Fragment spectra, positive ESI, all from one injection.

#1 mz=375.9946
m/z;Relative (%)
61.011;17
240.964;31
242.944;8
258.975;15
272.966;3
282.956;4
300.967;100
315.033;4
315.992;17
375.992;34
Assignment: Likely inorganic or metal-containing ion. Confidence 0.80. Retention 102 s.

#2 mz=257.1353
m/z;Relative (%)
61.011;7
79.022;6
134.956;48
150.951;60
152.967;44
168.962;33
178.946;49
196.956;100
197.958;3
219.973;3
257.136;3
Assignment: Likely inorganic or metal-containing ion. Confidence 0.80. Retention 111 s.

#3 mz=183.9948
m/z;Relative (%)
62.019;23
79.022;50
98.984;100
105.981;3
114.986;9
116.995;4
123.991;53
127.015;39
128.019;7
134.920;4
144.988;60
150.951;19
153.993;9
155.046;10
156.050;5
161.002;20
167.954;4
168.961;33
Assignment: Likely inorganic or metal-containing ion. A better scan would help confirm this. Confidence 0.78. Retention 112 s.

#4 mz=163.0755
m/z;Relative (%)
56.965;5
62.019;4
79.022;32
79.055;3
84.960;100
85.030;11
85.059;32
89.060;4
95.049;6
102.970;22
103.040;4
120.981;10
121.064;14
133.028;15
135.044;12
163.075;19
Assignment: Tentative composition C10H11O2+. This spectrum alone may not be enough to confirm it. Some main peaks are unassigned, so the spectrum may be mixed. Retention 113 s.

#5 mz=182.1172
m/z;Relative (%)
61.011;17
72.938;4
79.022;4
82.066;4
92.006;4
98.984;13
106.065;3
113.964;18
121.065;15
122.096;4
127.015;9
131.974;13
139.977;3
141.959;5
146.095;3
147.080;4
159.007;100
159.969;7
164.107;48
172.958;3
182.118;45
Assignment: The ion is C10H16NO2+. Some main peaks are unassigned, so the spectrum may be mixed. Retention 115 s.

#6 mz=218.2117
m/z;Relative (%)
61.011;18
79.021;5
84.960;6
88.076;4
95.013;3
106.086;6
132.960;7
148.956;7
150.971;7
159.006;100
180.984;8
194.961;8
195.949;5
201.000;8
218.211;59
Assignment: The ion is C12H28NO2+. Some main peaks are unassigned, so the spectrum may be mixed. Retention 116 s.

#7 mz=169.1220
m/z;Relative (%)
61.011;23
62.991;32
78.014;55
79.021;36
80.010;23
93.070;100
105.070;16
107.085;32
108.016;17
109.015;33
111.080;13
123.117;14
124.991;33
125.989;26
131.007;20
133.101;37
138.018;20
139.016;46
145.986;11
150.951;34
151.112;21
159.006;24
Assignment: The ion is C10H17O2+. A better scan would help confirm this. Some main peaks are unassigned, so the spectrum may be mixed. Retention 121 s.

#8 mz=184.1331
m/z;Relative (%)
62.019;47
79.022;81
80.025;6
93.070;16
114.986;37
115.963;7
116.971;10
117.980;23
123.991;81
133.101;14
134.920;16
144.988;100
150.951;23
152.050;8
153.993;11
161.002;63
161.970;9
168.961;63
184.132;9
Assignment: Tentative composition C10H18NO2+. This ion alone may not settle the call. Some main peaks are unassigned, so the spectrum may be mixed. Retention 129 s.

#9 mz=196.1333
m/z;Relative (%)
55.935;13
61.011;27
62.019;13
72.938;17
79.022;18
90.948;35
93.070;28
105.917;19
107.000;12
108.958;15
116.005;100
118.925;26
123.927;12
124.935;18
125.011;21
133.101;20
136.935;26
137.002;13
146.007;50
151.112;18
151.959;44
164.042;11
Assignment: Tentative composition C11H18NO2+. This spectrum alone may not be enough to confirm it. Some main peaks are unassigned, so the spectrum may be mixed. Retention 129 s.

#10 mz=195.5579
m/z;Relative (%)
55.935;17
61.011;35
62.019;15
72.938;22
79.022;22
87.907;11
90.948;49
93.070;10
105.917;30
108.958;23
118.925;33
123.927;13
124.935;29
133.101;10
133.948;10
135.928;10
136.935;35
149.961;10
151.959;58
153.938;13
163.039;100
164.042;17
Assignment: Likely inorganic or metal-containing ion. Confidence 0.80. Retention 132 s.

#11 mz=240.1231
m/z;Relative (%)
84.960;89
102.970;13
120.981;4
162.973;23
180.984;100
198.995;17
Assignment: Likely inorganic or metal-containing ion. Confidence 0.80. Retention 144 s.

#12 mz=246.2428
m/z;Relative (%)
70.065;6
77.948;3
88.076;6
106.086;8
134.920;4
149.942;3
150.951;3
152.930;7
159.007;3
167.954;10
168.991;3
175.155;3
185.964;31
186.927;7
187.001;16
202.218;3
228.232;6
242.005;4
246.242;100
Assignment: The ion is C14H32NO2+. Retention 161 s.

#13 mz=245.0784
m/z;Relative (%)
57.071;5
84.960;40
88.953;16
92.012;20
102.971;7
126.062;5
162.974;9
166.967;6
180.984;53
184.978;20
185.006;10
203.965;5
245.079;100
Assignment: The ion is C12H14NaO4+. This ion alone may not settle the call. Some main peaks are unassigned, so the spectrum may be mixed. Retention 196 s.

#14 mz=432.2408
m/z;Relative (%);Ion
69.034;7;C4H5O+
93.070;6;C7H9+
105.070;100;C8H9+
121.065;26;C8H9O+
129.055;4;
147.066;6;C6H11O4+
267.123;7;C14H19O5+
387.181;22;C22H27O6+ loss of C2H7N
432.240;11;precursor
Assignment: Tentative composition C24H34NO6+. A better scan would help confirm this. Confidence 0.82. Retention 203 s.

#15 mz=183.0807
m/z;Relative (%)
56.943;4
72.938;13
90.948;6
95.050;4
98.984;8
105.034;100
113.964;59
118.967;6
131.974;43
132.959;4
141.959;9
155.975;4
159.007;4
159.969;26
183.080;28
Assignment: [M+H]+ of C13H10O, probably Benzophenone, O=C(c1ccccc1)c1ccccc1. Some main peaks are unassigned, so the spectrum may be mixed. Retention 216 s.

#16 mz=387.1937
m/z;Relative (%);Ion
55.912;5;
57.071;10;C4H9+
70.066;16;C4H8N+
71.050;13;C4H7O+
81.111;6;
83.050;18;C5H7O+
84.960;8;
92.006;8;
115.087;18;C5H11N2O+
175.015;79;
231.078;12;C12H11N2O3+
241.959;7;
244.067;9;
275.070;14;
276.803;7;
331.131;100;C17H19N2O5+ loss of C4H8
387.192;37;precursor
Assignment: Tentative composition C21H27N2O5+. Confidence 0.75. Retention 229 s.

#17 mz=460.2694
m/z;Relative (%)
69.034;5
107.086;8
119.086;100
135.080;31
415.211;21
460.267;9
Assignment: Neutral losses: C2H7N to 415.211. Low-mass fragments fit 119.086 C9H11+, 107.086 C8H11+. Tentative formulas, best first: C26H38NO6+, score 0.46. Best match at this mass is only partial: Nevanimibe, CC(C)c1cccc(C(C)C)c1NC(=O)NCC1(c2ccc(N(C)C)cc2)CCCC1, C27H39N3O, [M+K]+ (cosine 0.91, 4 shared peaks). Retention 231 s.

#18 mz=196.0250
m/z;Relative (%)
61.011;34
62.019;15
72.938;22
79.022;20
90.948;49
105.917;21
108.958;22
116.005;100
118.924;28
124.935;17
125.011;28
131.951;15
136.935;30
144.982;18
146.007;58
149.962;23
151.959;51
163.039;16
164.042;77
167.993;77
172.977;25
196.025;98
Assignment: Likely inorganic or metal-containing ion. Confidence 0.80. Retention 236 s.

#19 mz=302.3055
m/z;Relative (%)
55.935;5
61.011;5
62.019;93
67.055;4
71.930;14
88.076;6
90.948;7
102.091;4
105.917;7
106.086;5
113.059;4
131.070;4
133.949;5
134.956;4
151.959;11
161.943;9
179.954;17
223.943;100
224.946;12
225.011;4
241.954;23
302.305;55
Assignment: The ion is C18H40NO2+. Some main peaks are unassigned, so the spectrum may be mixed. Retention 237 s.

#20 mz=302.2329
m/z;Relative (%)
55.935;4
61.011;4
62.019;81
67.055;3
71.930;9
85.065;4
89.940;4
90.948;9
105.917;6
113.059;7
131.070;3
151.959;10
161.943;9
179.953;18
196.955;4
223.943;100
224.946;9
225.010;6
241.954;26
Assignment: Tentative composition C16H32NO4+. This spectrum alone may not be enough to confirm it. Some main peaks are unassigned, so the spectrum may be mixed. Retention 239 s.

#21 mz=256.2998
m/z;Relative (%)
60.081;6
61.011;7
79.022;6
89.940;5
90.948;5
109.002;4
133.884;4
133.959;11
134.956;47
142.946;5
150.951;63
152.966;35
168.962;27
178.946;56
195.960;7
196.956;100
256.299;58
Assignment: Tentative composition C17H38N+. This spectrum alone may not be enough to confirm it. Some main peaks are unassigned, so the spectrum may be mixed. Retention 252 s.

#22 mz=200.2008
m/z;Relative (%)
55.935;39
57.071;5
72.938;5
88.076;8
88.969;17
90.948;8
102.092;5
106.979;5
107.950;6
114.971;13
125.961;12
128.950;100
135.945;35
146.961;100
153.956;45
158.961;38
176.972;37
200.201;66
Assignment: Tentative composition C12H26NO+. Some main peaks are unassigned, so the spectrum may be mixed. Retention 254 s.

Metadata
Acquired on: LTQ Orbitrap
Preparation in this study: Purified compounds analysed on an LTQ Orbitrap in positive mode.
Study design: A library of purified natural compounds of plant origin from a pharmaceutical natural products collection, run as standards for MS/MS spectral library building. No experimental comparison is designed.
Sample: method: LTQ Orbitrap, positive mode; material: purified plant natural compounds; run type: standard
Study: MSMS-Chooser-[PF077-STDS-01]
